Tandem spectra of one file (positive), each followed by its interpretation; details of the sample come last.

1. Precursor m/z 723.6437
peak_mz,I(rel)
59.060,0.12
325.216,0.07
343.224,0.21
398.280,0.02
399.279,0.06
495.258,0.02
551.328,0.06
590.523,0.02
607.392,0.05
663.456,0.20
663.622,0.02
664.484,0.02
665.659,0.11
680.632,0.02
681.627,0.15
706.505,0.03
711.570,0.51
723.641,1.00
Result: Neutral losses: C2H2O to 681.627. Low-mass fragments fit 59.060 C2H7N2+. RT 9.2 min.

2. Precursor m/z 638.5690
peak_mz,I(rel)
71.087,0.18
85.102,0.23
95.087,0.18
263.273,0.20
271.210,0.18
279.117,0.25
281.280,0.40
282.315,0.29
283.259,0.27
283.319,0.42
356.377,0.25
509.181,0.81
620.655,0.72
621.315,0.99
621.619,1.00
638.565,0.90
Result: Tentative composition C39H76NO5+. A better scan would help confirm this. RT 9.2 min.

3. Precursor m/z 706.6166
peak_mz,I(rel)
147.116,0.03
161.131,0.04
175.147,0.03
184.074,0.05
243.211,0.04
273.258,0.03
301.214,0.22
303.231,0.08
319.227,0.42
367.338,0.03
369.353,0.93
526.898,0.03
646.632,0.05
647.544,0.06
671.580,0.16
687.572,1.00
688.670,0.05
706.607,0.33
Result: Tentative composition C47H80NO3+. RT 9.3 min.
Fragment ions: 161.131: C12H17+; 184.074: C12H10NO+; 301.214: C20H29O2+; 303.231: C20H31O2+; 319.227: C20H31O3+; 369.353: C27H45+; 647.544: C44H71O3+ loss of C3H9N; 671.580: C47H75O2+ loss of H2O + NH3; 706.607: C47H80NO3+ precursor

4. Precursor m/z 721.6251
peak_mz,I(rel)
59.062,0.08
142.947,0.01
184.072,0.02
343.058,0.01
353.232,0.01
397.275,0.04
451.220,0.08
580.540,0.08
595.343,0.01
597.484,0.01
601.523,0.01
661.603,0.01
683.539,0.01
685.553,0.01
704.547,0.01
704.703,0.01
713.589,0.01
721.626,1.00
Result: Neutral losses: C2H4O2 to 661.603. Low-mass fragments fit 59.062 C2H7N2+. RT 9.5 min.

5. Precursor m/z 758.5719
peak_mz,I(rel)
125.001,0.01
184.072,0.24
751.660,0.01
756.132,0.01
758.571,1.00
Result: Likely the lipid PC 34:2 (C42H80NO8P, [M+H]+). RT 10.0 min.
Fragment ions: 184.072: C5H15NO4P+; 758.571: C42H81NO8P+ precursor

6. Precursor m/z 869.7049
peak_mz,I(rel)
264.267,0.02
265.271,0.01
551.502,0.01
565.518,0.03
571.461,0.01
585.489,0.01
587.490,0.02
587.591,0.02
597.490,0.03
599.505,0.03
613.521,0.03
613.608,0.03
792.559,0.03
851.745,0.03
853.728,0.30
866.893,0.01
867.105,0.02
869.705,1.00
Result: Tentative composition C53H98KO6+. Another ion of the same compound would help confirm this. RT 10.4 min.

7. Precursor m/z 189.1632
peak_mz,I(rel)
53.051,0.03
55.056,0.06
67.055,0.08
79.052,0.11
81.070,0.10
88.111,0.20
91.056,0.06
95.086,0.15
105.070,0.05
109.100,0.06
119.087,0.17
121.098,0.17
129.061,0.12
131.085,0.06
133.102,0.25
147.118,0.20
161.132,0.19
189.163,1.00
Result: Tentative composition C14H21+. RT 10.6 min.
Fragment ions: 67.055: C5H7+; 81.070: C6H9+; 95.086: C7H11+ loss of C7H10; 105.070: C8H9+ loss of C6H12; 109.100: C8H13+ loss of C6H8; 119.087: C9H11+ loss of C5H10; 131.085: C10H11+ loss of C4H10; 133.102: C10H13+ loss of C4H8; 147.118: C11H15+ loss of C3H6; 161.132: C12H17+ loss of C2H4; 189.163: C14H21+ precursor

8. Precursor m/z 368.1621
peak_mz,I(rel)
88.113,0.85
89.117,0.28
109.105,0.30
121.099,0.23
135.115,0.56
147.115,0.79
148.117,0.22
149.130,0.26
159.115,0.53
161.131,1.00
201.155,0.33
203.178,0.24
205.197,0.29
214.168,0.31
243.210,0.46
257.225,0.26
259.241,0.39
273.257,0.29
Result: Low-mass fragments fit 88.113 C5H14N+. RT 10.6 min.

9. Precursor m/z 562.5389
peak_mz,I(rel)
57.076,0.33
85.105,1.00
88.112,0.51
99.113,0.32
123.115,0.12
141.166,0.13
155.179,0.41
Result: Low-mass fragments fit 155.179 C11H23+, 88.112 C5H14N+. RT 10.6 min.

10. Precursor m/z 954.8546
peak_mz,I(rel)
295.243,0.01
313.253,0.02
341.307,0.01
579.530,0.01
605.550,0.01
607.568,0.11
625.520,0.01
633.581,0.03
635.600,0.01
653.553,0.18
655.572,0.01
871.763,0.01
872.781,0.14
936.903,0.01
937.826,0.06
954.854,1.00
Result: Tentative composition C61H112NO6+. Class: Glycerolipids. RT 10.8 min.
Fragment ions: 295.243: C22H31+; 313.253: C22H33O+; 605.550: C39H73O4+; 607.568: C39H75O4+; 625.520: C41H69O4+; 633.581: C41H77O4+; 635.600: C41H79O4+; 653.553: C43H73O4+; 872.781: C59H102NO3+ loss of C2H10O3; 937.826: C61H109O6+ loss of NH3; 954.854: C61H112NO6+ precursor

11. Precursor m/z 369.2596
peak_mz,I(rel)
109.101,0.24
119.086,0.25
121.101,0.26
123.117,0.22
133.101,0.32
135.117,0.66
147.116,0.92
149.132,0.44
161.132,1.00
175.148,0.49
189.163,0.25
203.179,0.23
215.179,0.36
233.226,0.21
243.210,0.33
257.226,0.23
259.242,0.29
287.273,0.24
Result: Tentative formulas, best first: C28H33+, score 0.53. If C28H33+: main product ions: 243.210 C18H27+, 215.179 C16H23+, 203.179 C15H23+, 189.163 C14H21+, 175.148 C13H19+, 161.132 C12H17+, 149.132 C11H17+, 147.116 C11H15+, 135.117 C10H15+, 133.101 C10H13+, 123.117 C9H15+, 121.101 C9H13+, 119.086 C9H11+, 109.101 C8H13+. RT 11.0 min.

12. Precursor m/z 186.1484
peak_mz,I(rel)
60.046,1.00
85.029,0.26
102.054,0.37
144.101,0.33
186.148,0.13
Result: Ion C10H20NO2+, likely [M+H]+ of C10H19NO2; structure open. RT 12.5 min.
Fragment ions: 60.046: C2H6NO+; 85.029: C4H5O2+; 102.054: C4H8NO2+ loss of C6H12; 144.101: C7H14NO2+ loss of C3H6; 186.148: C10H20NO2+ precursor

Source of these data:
Organism or sample type: Ovis aries
Treatment: gestational BPA
Material: plasma
Dose: low
Study: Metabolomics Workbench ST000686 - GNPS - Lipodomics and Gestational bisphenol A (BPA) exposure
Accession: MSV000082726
